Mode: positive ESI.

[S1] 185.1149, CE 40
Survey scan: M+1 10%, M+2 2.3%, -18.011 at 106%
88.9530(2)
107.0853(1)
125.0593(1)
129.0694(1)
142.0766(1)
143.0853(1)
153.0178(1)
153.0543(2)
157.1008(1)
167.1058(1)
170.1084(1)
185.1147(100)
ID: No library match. Formula: undetermined. Precursor loses H2O to 167.1058. Retention time: 5.9 min.

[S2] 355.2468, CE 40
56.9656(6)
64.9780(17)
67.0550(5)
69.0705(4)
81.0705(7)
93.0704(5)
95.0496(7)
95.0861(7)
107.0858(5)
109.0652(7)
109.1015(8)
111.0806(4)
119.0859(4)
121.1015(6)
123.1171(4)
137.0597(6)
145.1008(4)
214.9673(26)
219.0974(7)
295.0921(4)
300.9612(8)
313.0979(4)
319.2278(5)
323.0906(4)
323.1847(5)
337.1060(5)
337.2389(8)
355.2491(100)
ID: Best ion formula, uncertain: C20H35O5+. Confidence 0.72. The spectrum may be mixed. Retention time: 5.9 min.
Peak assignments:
  67.0550 C5H7+
  69.0705 C5H9+
  81.0705 C6H9+
  93.0704 C7H9+
  95.0496 C6H7O+
  95.0861 C7H11+
  107.0858 C8H11+
  109.0652 C7H9O+
  109.1015 C8H13+
  111.0806 C7H11O+
  119.0859 C9H11+
  121.1015 C9H13+
  123.1171 C9H15+
  137.0597 C8H9O2+
  145.1008 C11H13+
  319.2278 C20H31O3+
  337.2389 C20H33O4+
  355.2491 C20H35O5+ precursor

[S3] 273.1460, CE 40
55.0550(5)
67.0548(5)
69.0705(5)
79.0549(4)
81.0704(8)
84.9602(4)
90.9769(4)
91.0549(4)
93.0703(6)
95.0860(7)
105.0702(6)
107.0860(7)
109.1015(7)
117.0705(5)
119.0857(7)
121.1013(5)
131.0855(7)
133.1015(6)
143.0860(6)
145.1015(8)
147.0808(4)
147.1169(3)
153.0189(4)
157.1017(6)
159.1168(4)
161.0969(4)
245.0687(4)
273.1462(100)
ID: Likely formula C15H22O3 ([M+Na]+, ion C15H22NaO3+). Confidence 0.88. The spectrum may be mixed. Retention time: 5.9 min.
Peak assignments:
  55.0550 C4H7+
  67.0548 C5H7+
  69.0705 C5H9+
  79.0549 C6H7+
  81.0704 C6H9+
  91.0549 C7H7+
  93.0703 C7H9+
  95.0860 C7H11+
  105.0702 C8H9+
  107.0860 C8H11+
  109.1015 C8H13+
  117.0705 C9H9+
  119.0857 C9H11+
  121.1013 C9H13+
  131.0855 C10H11+
  133.1015 C10H13+
  143.0860 C11H11+
  145.1015 C11H13+
  147.0808 C10H11O+
  147.1169 C11H15+
  157.1017 C12H13+
  159.1168 C12H15+
  161.0969 C11H13O+
  273.1462 C15H22NaO3+ precursor

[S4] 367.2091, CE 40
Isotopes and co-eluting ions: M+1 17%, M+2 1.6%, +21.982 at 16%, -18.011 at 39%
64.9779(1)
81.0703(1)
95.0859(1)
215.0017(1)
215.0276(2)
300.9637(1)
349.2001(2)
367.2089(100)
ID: Best ion formula, uncertain: C18H32NaO6+. Retention time: 5.9 min.

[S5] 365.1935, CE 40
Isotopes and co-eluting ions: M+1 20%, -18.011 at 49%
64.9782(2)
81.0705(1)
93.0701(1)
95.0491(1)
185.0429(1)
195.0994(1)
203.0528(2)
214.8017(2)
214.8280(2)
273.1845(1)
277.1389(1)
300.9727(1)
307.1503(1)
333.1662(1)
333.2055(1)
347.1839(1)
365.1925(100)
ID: Likely formula C18H30O6 ([M+Na]+, ion C18H30NaO6+). Retention time: 5.9 min.

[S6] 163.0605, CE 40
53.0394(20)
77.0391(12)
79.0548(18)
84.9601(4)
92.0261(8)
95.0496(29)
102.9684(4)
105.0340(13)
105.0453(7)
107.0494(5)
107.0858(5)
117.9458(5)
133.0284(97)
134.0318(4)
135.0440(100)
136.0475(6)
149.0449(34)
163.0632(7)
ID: Composition C6H11O5+; not identified further. Possibly formed in the source. The spectrum may be mixed. Retention time: 5.9 min.

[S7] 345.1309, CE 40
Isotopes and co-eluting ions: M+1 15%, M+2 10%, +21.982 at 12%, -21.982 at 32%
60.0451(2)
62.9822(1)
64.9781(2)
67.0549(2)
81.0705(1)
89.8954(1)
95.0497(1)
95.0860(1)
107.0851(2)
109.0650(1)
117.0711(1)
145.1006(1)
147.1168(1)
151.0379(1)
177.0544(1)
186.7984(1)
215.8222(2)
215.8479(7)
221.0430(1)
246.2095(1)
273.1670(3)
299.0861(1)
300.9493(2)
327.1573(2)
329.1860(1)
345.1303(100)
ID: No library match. Formula: undetermined. Fragments with one fitting formula: 147.1168 C11H15+, 109.0650 C7H9O+, 107.0851 C8H11+, 95.0860 C7H11+, 95.0497 C6H7O+, 81.0705 C6H9+, 67.0549 C5H7+, 60.0451 C2H6NO+. Retention time: 5.9 min.

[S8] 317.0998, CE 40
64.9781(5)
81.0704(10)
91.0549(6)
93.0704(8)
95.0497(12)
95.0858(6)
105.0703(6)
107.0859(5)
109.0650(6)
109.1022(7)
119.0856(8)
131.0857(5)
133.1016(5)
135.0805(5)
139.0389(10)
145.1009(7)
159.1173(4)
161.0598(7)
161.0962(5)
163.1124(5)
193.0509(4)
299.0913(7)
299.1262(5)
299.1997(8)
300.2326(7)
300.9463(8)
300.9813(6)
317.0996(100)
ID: Best ion formula, uncertain: C15H18NaO6+. Confidence 0.76. The spectrum may be mixed. Retention time: 5.9 min.
Peak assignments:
  81.0704 C6H9+
  91.0549 C7H7+
  93.0704 C7H9+
  95.0497 C6H7O+
  95.0858 C7H11+
  105.0703 C8H9+
  107.0859 C8H11+
  109.0650 C7H9O+
  109.1022 C8H13+
  119.0856 C9H11+
  131.0857 C10H11+
  133.1016 C10H13+
  135.0805 C9H11O+
  139.0389 C7H7O3+
  145.1009 C11H13+
  159.1173 C12H15+
  161.0598 C10H9O2+
  161.0962 C11H13O+
  163.1124 C11H15O+
  193.0509 C10H9O4+
  317.0996 C15H18NaO6+ precursor

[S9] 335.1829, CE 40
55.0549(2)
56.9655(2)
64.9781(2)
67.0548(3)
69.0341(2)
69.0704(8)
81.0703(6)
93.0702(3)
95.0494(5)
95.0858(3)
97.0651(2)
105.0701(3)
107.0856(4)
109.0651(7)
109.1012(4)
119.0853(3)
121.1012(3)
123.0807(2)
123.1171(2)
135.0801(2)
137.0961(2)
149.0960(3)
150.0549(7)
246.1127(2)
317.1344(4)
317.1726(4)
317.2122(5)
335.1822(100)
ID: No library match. Formula: undetermined. Precursor loses H2O to 317.1726. Fragments with one fitting formula: 123.1171 C9H15+, 123.0807 C8H11O+, 121.1012 C9H13+, 119.0853 C9H11+, 109.1012 C8H13+, 109.0651 C7H9O+, 107.0856 C8H11+, 105.0701 C8H9+, 97.0651 C6H9O+, 95.0858 C7H11+, 95.0494 C6H7O+, 93.0702 C7H9+, 81.0703 C6H9+, 69.0704 C5H9+, 69.0341 C4H5O+, 67.0548 C5H7+, 55.0549 C4H7+. The spectrum may be mixed. Retention time: 5.9 min.

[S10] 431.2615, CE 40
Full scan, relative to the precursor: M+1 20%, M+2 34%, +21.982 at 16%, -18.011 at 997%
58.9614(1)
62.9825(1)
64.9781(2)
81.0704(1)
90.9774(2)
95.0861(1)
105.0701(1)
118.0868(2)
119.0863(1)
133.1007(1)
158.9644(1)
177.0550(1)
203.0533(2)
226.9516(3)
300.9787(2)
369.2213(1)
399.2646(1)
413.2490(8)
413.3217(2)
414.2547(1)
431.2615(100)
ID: Best ion formula, uncertain: C20H40NaO8+. Another ion of the same compound would help confirm this. Retention time: 5.9 min.

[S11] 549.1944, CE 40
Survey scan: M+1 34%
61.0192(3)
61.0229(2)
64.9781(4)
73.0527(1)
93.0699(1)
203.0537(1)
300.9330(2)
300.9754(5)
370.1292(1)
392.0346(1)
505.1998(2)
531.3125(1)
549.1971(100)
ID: Best ion formula, uncertain: C25H34NaO12+. A better scan would help confirm this. Retention time: 5.9 min.

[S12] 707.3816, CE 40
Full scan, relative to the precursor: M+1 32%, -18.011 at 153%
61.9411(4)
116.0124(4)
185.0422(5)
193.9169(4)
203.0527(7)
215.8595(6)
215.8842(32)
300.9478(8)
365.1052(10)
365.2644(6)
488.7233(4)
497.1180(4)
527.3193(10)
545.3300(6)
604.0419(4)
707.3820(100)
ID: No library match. Formula: undetermined. Precursor loses C6H10O5 to 545.3300, C6H12O6 to 527.3193. Retention time: 5.9 min.

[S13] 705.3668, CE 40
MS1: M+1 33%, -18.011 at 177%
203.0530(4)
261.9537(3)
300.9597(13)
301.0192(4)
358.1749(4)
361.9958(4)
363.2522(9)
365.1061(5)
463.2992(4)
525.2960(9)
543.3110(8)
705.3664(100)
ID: Best ion formula, uncertain: C32H58NaO15+. Confidence 0.61. Retention time: 5.9 min.
Peak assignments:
  203.0530 C6H12NaO6+
  301.0192 C11H9O10+
  365.1061 C12H22NaO11+
  705.3664 C32H58NaO15+ precursor

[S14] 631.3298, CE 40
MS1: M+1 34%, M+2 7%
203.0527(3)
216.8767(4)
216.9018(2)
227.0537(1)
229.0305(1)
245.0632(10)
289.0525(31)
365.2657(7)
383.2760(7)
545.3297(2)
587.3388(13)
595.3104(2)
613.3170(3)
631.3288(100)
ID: Likely formula C29H52O13 ([M+Na]+, ion C29H52NaO13+). Confidence 0.72. Retention time: 5.9 min.
Peak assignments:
  203.0527 C6H12NaO6+
  227.0537 C8H12NaO6+
  245.0632 C8H14NaO7+
  289.0525 C9H14NaO9+
  365.2657 C20H38NaO4+
  383.2760 C20H40NaO5+
  545.3297 C26H50NaO10+
  631.3288 C29H52NaO13+ precursor

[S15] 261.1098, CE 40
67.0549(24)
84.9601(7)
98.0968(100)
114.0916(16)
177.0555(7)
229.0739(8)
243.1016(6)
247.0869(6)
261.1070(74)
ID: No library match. Formula: undetermined. Fragments with one fitting formula: 114.0916 C6H12NO+, 98.0968 C6H12N+, 67.0549 C5H7+. The spectrum may be mixed. Retention time: 5.9 min.

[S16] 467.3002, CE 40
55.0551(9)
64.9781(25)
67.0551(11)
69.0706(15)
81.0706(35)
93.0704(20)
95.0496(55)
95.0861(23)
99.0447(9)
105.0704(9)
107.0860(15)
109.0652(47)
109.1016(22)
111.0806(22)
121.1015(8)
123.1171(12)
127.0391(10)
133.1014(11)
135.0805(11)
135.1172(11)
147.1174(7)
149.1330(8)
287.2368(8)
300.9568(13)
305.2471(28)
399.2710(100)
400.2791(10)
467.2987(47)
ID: Composition C26H43O7+; not identified further. Another ion of the same compound would help confirm this. Confidence 0.90. The spectrum may be mixed. Retention time: 5.9 min.
Peak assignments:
  55.0551 C4H7+
  67.0551 C5H7+
  69.0706 C5H9+
  81.0706 C6H9+
  93.0704 C7H9+
  95.0496 C6H7O+
  95.0861 C7H11+
  99.0447 C5H7O2+
  105.0704 C8H9+
  107.0860 C8H11+
  109.0652 C7H9O+
  109.1016 C8H13+
  111.0806 C7H11O+
  121.1015 C9H13+
  123.1171 C9H15+
  127.0391 C6H7O3+
  133.1014 C10H13+
  135.0805 C9H11O+
  135.1172 C10H15+
  147.1174 C11H15+
  149.1330 C11H17+
  287.2368 C20H31O+
  305.2471 C20H33O2+
  467.2987 C26H43O7+ precursor

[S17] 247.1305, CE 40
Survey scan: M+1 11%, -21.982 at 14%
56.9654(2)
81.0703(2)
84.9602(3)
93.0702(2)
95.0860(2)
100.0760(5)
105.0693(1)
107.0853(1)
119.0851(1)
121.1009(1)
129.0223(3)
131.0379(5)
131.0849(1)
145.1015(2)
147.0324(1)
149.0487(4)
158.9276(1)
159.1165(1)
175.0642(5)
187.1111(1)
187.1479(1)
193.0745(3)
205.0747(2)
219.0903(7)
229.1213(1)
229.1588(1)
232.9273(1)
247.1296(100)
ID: Likely formula C13H20O3 ([M+Na]+, ion C13H20NaO3+). Retention time: 5.9 min.

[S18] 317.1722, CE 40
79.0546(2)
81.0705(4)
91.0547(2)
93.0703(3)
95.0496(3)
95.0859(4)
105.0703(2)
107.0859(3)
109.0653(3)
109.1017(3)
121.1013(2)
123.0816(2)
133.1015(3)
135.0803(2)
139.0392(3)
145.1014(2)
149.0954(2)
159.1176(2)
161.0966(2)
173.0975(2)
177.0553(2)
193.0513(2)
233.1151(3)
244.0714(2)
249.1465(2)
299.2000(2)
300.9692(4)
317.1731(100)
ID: Best ion formula, uncertain: C17H26NaO4+. Confidence 0.80. The spectrum may be mixed. Retention time: 5.9 min.
Peak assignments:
  79.0546 C6H7+
  81.0705 C6H9+
  91.0547 C7H7+
  93.0703 C7H9+
  95.0496 C6H7O+
  95.0859 C7H11+
  105.0703 C8H9+
  107.0859 C8H11+
  109.0653 C7H9O+
  109.1017 C8H13+
  121.1013 C9H13+
  123.0816 C8H11O+
  133.1015 C10H13+
  135.0803 C9H11O+
  139.0392 C7H7O3+
  145.1014 C11H13+
  159.1176 C12H15+
  161.0966 C11H13O+
  173.0975 C12H13O+
  177.0553 C10H9O3+
  233.1151 C12H18NaO3+
  249.1465 C13H22NaO3+
  317.1731 C17H26NaO4+ precursor

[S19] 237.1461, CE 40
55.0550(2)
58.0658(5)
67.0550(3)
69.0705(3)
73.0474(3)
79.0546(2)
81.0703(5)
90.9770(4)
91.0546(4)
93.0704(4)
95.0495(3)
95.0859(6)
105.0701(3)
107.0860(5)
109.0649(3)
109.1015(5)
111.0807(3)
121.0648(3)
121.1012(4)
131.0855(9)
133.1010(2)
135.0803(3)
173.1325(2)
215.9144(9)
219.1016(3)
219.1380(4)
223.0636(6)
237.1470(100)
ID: Likely formula C12H22O3 ([M+Na]+, ion C12H22NaO3+). Confidence 0.78. The spectrum may be mixed. Retention time: 5.9 min.
Peak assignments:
  55.0550 C4H7+
  67.0550 C5H7+
  69.0705 C5H9+
  79.0546 C6H7+
  81.0703 C6H9+
  91.0546 C7H7+
  93.0704 C7H9+
  95.0495 C6H7O+
  95.0859 C7H11+
  105.0701 C8H9+
  107.0860 C8H11+
  109.0649 C7H9O+
  109.1015 C8H13+
  111.0807 C7H11O+
  121.0648 C8H9O+
  121.1012 C9H13+
  131.0855 C10H11+
  133.1010 C10H13+
  135.0803 C9H11O+
  237.1470 C12H22NaO3+ precursor

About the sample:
Organism: Triticum aestivum
Acquired on: Thermo Q Exactive HF-X Orbitrap
Strain: Zhengmai 7698
Method: positive polarity, C18
Material: grain
Extract: 80% methanol
Sample: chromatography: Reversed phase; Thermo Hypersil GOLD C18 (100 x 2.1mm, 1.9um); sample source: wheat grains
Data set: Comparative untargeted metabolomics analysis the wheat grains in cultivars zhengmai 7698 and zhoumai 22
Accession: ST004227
